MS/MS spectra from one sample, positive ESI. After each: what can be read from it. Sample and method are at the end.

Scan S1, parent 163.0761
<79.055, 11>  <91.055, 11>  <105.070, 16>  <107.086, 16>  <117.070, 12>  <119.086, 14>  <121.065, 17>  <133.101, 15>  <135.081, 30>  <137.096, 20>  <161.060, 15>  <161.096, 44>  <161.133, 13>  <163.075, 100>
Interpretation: Fragment formulas: 135.081 C9H11O+, 121.065 C8H9O+, 107.086 C8H11+, 105.070 C8H9+. Composition C10H11O2+; not identified further. Estimated probability 1.00. Retention time: 397 s.

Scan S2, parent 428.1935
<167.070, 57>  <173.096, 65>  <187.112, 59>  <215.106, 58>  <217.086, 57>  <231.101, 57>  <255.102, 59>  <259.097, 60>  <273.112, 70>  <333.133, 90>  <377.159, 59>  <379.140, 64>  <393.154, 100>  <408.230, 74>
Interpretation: Tentative composition C20H30NO9+. Estimated probability 0.70. Retention time: 399 s.

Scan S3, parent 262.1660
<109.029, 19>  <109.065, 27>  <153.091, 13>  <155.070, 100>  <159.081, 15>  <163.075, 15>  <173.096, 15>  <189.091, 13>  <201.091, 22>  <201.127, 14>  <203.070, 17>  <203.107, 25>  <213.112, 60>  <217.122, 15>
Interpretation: Composition C12H24NO5+; not identified further. A better scan would help confirm this. Retention time: 399 s.

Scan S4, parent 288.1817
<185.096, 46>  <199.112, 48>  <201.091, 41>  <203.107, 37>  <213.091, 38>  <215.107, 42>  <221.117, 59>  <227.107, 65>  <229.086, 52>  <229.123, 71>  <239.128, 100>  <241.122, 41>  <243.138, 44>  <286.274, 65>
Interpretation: Likely formula C14H22O5 ([M+NH4]+, ion C14H26NO5+). Retention time: 400 s.

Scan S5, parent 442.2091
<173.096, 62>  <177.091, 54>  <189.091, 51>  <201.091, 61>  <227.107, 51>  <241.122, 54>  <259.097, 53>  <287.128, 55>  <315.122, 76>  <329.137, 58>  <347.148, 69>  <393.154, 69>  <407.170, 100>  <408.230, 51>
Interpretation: Tentative composition C21H32NO9+. Estimated probability 0.65. Retention time: 400 s.

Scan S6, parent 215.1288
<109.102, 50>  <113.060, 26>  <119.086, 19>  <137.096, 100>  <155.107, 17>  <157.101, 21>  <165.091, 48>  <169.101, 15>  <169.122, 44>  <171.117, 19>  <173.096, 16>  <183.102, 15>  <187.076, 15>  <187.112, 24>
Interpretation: Peaks explained: 169.122 C10H17O2+, 165.091 C10H13O2+, 137.096 C9H13O+, 119.086 C9H11+, 113.060 C6H9O2+, 109.102 C8H13+. Likely formula C11H18O4 ([M+H]+, ion C11H19O4+). Estimated probability 0.90. Retention time: 401 s.

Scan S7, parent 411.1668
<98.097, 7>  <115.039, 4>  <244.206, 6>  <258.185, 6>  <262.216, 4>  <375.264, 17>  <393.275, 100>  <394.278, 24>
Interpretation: Composition C20H27O9+; not identified further. A better scan would help confirm this. Retention time: 401 s.

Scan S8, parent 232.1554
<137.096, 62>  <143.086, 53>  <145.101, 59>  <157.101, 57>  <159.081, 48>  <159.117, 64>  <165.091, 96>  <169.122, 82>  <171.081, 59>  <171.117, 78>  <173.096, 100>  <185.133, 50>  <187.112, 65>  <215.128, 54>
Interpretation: Likely formula C11H18O4 ([M+NH4]+, ion C11H22NO4+). Retention time: 402 s.

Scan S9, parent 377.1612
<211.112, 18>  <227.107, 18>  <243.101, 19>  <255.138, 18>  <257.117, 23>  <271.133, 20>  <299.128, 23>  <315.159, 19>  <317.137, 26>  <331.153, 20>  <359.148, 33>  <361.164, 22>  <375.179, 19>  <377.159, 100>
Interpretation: Likely formula C20H24O7 ([M+H]+, ion C20H25O7+). Estimated probability 0.83. Retention time: 403 s.

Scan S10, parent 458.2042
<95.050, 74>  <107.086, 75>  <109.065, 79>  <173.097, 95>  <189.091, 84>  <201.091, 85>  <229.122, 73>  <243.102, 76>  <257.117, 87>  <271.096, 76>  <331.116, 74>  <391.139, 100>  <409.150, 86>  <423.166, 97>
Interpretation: Fragments: 423.166 C21H27O9+, 391.139 C20H23O8+, 173.097 C12H13O+. Tentative composition C21H32NO10+. Estimated probability 0.78. Retention time: 405 s.

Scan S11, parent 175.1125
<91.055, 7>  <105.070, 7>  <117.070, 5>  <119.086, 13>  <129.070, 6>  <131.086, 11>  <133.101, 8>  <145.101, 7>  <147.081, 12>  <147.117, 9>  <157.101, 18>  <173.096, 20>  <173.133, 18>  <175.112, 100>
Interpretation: Composition C12H15O+; not identified further. Estimated probability 0.99. Retention time: 409 s.

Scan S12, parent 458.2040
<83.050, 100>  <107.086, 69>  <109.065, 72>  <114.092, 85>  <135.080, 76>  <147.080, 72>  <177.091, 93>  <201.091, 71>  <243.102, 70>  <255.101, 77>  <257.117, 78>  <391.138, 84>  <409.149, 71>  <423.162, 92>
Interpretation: Tentative composition C21H32NO10+. Estimated probability 0.54. Retention time: 411 s.

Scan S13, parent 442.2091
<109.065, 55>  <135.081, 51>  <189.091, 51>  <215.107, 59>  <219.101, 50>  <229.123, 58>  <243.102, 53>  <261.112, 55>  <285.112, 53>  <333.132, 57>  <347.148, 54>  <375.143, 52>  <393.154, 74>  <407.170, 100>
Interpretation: Fragments: 407.170 C21H27O8+, 393.154 C20H25O8+, 261.112 C15H17O4+, 229.123 C15H17O2+, 215.107 C14H15O2+, 109.065 C7H9O+. Tentative composition C21H32NO9+. Estimated probability 0.82. Retention time: 411 s.

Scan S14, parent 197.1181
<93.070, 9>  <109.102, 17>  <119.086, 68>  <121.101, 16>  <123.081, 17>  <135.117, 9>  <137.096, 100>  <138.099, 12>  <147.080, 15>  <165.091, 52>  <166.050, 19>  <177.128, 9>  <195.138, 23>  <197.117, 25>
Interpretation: Likely formula C11H16O3 ([M+H]+, ion C11H17O3+). Estimated probability 0.84. Retention time: 412 s.

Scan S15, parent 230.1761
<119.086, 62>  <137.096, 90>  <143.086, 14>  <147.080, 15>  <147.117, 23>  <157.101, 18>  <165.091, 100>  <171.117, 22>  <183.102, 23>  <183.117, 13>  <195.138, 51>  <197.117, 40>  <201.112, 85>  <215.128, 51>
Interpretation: Fragment formulas: 195.138 C12H19O2+, 147.117 C11H15+, 137.096 C9H13O+, 119.086 C9H11+. Likely formula C12H20O3 ([M+NH4]+, ion C12H24NO3+). Much of the strong signal is not assigned to this ion. Retention time: 412 s.

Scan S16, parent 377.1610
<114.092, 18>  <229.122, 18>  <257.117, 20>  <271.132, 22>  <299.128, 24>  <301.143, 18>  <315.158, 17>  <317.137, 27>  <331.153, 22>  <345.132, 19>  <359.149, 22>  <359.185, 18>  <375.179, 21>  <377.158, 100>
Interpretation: Main product ions: 359.149 C20H23O6+, 299.128 C18H19O4+, 271.132 C17H19O3+. Likely formula C20H24O7 ([M+H]+, ion C20H25O7+). Estimated probability 0.71. Retention time: 415 s.

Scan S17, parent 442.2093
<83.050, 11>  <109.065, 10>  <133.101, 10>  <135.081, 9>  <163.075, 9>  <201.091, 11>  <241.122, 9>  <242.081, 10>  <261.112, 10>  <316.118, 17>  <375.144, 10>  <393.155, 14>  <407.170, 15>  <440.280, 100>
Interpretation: Fragments: 407.170 C21H27O8+, 393.155 C20H25O8+. Tentative composition C21H32NO9+. Retention time: 417 s.

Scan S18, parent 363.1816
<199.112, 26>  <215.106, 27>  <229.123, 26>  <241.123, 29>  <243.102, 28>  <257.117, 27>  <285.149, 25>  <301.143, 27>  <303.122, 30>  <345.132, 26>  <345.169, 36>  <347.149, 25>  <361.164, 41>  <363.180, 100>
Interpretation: Likely formula C20H26O6 ([M+H]+, ion C20H27O6+). Estimated probability 0.95. Retention time: 418 s.

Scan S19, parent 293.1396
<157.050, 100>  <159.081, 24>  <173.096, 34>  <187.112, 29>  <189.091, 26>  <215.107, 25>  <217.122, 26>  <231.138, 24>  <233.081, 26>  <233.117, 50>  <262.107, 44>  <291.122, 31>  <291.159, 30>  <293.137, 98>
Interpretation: Losses from the precursor: C2H4O2 to 233.117. Retention time: 419 s.

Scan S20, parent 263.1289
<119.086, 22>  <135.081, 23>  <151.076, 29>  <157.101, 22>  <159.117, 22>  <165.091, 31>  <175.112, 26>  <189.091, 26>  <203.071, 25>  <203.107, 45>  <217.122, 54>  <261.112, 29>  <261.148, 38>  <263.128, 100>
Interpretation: Peaks explained: 217.122 C14H17O2+, 203.107 C13H15O2+, 189.091 C12H13O2+, 175.112 C12H15O+, 165.091 C10H13O2+, 151.076 C9H11O2+. Likely formula C15H18O4 ([M+H]+, ion C15H19O4+). Estimated probability 0.86. Retention time: 423 s.

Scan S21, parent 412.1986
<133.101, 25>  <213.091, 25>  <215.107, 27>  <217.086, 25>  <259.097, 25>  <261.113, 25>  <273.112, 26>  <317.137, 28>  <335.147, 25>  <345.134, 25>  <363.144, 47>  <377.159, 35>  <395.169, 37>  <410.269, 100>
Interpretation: Fragments: 377.159 C20H25O7+, 363.144 C19H23O7+, 261.113 C15H17O4+, 215.107 C14H15O2+, 213.091 C14H13O2+, 133.101 C10H13+. Tentative composition C20H30NO8+. Estimated probability 0.57. Retention time: 425 s.
Candidates for C20H26O8 [M+NH4]+, with the chance of each: COC(=O)C(C)C1OC(=O)C=C2C1C(O)C1OC(=O)C3(C)CCC(O)C2(C)C13 (0.13); none of these (0.87)

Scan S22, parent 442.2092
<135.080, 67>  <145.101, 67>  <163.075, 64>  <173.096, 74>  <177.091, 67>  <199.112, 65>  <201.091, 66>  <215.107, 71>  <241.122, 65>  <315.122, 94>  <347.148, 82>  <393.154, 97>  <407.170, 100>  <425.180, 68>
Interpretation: Peaks explained: 425.180 C21H29O9+, 407.170 C21H27O8+, 393.154 C20H25O8+, 315.122 C18H19O5+, 215.107 C14H15O2+, 173.096 C12H13O+. Tentative composition C21H32NO9+. Estimated probability 0.59. Retention time: 426 s.

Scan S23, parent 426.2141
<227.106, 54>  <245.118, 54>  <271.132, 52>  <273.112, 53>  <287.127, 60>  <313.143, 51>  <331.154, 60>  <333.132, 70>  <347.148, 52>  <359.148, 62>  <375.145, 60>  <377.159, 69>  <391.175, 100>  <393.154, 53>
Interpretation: Tentative composition C21H32NO8+. Estimated probability 0.57. Retention time: 427 s.

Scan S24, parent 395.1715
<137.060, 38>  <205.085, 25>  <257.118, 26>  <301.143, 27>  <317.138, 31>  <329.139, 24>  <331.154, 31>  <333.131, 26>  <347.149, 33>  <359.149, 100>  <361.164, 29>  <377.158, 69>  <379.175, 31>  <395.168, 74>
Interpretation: Losses from the precursor: 2 H2O to 359.149, CH2O2 + H2O to 331.154. Retention time: 428 s.

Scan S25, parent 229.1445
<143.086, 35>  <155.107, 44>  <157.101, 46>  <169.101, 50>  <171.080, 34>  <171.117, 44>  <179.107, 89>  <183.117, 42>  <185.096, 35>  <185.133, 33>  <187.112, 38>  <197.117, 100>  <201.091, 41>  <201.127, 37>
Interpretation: Tentative composition C12H21O4+. Retention time: 432 s.

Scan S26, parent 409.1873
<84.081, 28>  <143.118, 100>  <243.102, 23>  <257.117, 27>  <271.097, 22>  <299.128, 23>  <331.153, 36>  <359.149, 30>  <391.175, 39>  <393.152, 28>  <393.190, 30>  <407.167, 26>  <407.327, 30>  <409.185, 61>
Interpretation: Losses from the precursor: H2O to 391.175. Low-mass fragments fit 84.081 C5H10N+. Possible markers: 84.081 (lysine or pipecolate immonium). Retention time: 434 s.

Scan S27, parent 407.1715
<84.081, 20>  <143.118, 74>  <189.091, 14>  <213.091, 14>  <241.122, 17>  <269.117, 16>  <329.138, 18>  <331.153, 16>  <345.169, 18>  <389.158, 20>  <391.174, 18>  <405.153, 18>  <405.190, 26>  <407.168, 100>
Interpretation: Low-mass fragments fit 84.081 C5H10N+. Possible markers: 84.081 (lysine or pipecolate immonium). Retention time: 434 s.

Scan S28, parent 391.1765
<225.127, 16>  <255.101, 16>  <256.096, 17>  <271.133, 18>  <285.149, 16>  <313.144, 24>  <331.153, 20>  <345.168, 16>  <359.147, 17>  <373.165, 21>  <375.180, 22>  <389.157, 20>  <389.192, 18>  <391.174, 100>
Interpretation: Fragment formulas: 373.165 C21H25O6+, 313.144 C19H21O4+, 285.149 C18H21O3+, 271.133 C17H19O3+, 255.101 C16H15O3+, 225.127 C16H17O+. Likely formula C21H26O7 ([M+H]+, ion C21H27O7+). Estimated probability 0.89. Retention time: 436 s.
Candidates for C21H26O7 [M+H]+, with the chance of each: Salvinorin B, COC(=O)C1CC(O)C(=O)C2C1(C)CCC1C(=O)OC(c3ccoc3)CC12C (0.31); COC1=CC(O)C2CC3OC(=O)CC4C(C)=C(OC)C(=O)C(C2(C)C1=O)C34C (0.15); none of these (0.54)

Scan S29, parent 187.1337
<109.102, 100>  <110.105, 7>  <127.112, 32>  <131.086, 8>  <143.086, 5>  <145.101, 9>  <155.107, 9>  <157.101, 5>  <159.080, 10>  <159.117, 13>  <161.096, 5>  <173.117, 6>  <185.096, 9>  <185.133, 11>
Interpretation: Fragments: 173.117 C9H17O3+, 155.107 C9H15O2+, 127.112 C8H15O+, 109.102 C8H13+. Likely formula C10H18O3 ([M+H]+, ion C10H19O3+). Estimated probability 0.86. Retention time: 437 s.

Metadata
Listed for the study as a whole: Synechococcus, environmental samples
MS platform: Q Exactive HF-X
Preparation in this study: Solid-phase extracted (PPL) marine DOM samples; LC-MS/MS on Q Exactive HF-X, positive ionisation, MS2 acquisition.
Method: positive mode, MS2, Q Exactive HF-X
Dataset: DOM Interlab-LCMS 2021 - lab 18
Tags: DOM, Interlab LCMS
